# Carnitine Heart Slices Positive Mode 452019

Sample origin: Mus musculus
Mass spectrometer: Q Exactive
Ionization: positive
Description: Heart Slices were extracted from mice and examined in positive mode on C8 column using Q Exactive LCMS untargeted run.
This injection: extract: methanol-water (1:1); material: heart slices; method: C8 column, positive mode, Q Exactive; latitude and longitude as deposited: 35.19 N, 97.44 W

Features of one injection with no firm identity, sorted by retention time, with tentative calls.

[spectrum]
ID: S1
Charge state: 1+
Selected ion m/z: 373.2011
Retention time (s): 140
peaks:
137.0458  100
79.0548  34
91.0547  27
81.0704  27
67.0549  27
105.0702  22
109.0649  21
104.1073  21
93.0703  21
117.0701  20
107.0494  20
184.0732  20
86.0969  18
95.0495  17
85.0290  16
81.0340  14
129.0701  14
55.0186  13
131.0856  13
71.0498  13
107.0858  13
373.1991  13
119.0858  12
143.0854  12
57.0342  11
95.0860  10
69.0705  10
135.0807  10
By mass alone: 143.0854 C11H11+, 135.0807 C9H11O+, 131.0856 C10H11+, 129.0701 C10H9+, 119.0858 C9H11+, 117.0701 C9H9+, 107.0858 C8H11+, 107.0494 C7H7O+, 105.0702 C8H9+, 104.1073 C5H14NO+, 95.0860 C7H11+, 95.0495 C6H7O+, 93.0703 C7H9+, 91.0547 C7H7+, 86.0969 C5H12N+, 85.0290 C4H5O2+, 81.0704 C6H9+, 81.0340 C5H5O+, 79.0548 C6H7+, 71.0498 C4H7O+, 69.0705 C5H9+, 67.0549 C5H7+, 57.0342 C3H5O+, 55.0186 C3H3O+. No confident formula. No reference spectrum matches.

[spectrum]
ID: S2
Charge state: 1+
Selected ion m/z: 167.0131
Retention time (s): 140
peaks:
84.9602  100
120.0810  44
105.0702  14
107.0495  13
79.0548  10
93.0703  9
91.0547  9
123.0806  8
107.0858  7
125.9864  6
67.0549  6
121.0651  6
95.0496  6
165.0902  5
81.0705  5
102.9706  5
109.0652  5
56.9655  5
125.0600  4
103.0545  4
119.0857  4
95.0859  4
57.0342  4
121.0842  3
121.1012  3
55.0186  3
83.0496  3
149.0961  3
No confident formula. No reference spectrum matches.

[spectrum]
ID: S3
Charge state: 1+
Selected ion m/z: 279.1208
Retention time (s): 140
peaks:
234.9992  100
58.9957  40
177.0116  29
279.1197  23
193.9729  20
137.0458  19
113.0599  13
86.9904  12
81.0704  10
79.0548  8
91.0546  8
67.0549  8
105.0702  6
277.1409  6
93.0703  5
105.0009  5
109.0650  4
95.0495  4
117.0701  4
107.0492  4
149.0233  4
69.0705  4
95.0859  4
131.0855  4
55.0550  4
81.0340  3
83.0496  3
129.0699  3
Best ion formula, uncertain: C13H20NaO5+. Another ion of the same compound would help confirm this. Some main peaks are unassigned, so the spectrum may be mixed.

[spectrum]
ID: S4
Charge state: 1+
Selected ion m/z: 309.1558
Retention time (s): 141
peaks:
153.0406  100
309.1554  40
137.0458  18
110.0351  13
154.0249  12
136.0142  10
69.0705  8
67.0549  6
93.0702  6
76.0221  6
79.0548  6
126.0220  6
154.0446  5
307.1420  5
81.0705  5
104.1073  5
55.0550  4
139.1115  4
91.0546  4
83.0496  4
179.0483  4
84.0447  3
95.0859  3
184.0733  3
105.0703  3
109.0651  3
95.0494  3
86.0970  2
By mass alone: 110.0351 C4H4N3O+, 93.0702 C7H9+, 79.0548 C6H7+, 69.0705 C5H9+, 67.0549 C5H7+. Candidate ion formulas, none certain: C14H21N4O4+ (score 0.19, explains 92%). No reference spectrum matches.

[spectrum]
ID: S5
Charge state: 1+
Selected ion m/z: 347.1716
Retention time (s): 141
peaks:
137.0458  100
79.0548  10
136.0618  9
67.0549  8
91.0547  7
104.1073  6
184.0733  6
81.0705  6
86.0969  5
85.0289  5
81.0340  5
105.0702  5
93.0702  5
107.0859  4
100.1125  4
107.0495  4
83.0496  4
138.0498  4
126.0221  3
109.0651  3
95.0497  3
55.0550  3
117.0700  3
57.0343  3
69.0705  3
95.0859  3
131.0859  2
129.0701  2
By mass alone: 104.1073 C5H14NO+, 91.0547 C7H7+, 86.0969 C5H12N+, 81.0705 C6H9+, 79.0548 C6H7+, 67.0549 C5H7+. Candidate ion formulas, none certain: C17H23N4O4+ (score 0.15, explains 91%). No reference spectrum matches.

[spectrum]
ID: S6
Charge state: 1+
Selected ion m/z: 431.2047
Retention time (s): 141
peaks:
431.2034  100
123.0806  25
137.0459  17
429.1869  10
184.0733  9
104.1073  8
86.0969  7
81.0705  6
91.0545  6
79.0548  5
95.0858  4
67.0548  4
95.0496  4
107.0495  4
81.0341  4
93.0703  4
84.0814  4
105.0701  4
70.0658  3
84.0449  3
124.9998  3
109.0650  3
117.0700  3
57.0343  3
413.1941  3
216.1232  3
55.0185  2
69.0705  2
By mass alone: 117.0700 C9H9+, 109.0650 C7H9O+, 107.0495 C7H7O+, 105.0701 C8H9+, 104.1073 C5H14NO+, 95.0858 C7H11+, 95.0496 C6H7O+, 93.0703 C7H9+, 91.0545 C7H7+, 86.0969 C5H12N+, 84.0814 C5H10N+, 84.0449 C4H6NO+, 81.0705 C6H9+, 81.0341 C5H5O+, 79.0548 C6H7+, 70.0658 C4H8N+, 69.0705 C5H9+, 67.0548 C5H7+, 57.0343 C3H5O+, 55.0185 C3H3O+. No confident formula. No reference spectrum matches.

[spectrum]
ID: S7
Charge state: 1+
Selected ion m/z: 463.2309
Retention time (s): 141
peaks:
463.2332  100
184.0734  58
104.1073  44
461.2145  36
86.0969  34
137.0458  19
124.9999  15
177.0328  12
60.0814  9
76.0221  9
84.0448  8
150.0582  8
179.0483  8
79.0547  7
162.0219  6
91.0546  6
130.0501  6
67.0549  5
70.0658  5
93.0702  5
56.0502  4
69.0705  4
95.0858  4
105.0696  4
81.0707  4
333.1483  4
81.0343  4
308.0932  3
By mass alone: 130.0501 C5H8NO3+, 105.0696 C8H9+, 104.1073 C5H14NO+, 95.0858 C7H11+, 93.0702 C7H9+, 91.0546 C7H7+, 86.0969 C5H12N+, 84.0448 C4H6NO+, 81.0707 C6H9+, 81.0343 C5H5O+, 79.0547 C6H7+, 70.0658 C4H8N+, 69.0705 C5H9+, 67.0549 C5H7+, 60.0814 C3H10N+, 56.0502 C3H6N+. No confident formula. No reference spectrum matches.

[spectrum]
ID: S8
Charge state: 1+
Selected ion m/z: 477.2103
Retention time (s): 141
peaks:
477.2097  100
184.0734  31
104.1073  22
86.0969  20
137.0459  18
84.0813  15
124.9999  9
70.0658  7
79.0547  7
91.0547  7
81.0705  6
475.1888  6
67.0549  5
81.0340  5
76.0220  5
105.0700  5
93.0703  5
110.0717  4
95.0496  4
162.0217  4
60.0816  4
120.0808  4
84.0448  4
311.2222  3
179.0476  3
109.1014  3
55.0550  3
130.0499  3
By mass alone: 130.0499 C5H8NO3+, 120.0808 C8H10N+, 110.0717 C5H8N3+, 109.1014 C8H13+, 105.0700 C8H9+, 104.1073 C5H14NO+, 95.0496 C6H7O+, 93.0703 C7H9+, 91.0547 C7H7+, 86.0969 C5H12N+, 84.0813 C5H10N+, 84.0448 C4H6NO+, 81.0705 C6H9+, 81.0340 C5H5O+, 79.0547 C6H7+, 70.0658 C4H8N+, 67.0549 C5H7+, 60.0816 C3H10N+, 55.0550 C4H7+. Candidate ion formulas, none certain: C24H30N4NaO5+ (score 0.08, explains 92%). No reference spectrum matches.
